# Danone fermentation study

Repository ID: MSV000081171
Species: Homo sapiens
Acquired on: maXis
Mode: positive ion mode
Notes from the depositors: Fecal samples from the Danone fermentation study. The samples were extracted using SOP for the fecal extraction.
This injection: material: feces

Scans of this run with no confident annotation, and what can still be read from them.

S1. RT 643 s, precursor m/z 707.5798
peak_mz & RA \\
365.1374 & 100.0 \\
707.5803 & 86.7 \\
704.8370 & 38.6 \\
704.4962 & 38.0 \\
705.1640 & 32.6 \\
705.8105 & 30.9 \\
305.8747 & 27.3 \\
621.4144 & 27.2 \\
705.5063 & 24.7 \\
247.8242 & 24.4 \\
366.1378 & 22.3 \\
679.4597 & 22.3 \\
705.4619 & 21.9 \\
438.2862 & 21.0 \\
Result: Unknown.

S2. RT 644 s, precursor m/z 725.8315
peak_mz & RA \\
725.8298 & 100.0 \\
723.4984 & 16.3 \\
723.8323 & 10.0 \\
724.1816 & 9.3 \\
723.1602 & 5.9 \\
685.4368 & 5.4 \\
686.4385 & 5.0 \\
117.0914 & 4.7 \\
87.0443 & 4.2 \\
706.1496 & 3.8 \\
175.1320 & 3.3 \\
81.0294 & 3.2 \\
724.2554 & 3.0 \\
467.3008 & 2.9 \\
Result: Fragments with one fitting formula: 117.0914 C6H13O2+, 87.0443 C4H7O2+.

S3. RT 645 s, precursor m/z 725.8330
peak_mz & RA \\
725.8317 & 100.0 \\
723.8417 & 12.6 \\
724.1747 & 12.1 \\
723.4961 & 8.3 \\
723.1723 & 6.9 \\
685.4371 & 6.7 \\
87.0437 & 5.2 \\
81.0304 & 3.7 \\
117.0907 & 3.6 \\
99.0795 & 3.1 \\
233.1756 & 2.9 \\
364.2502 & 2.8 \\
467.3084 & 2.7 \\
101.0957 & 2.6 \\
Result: Fragments with one fitting formula: 117.0907 C6H13O2+, 87.0437 C4H7O2+.
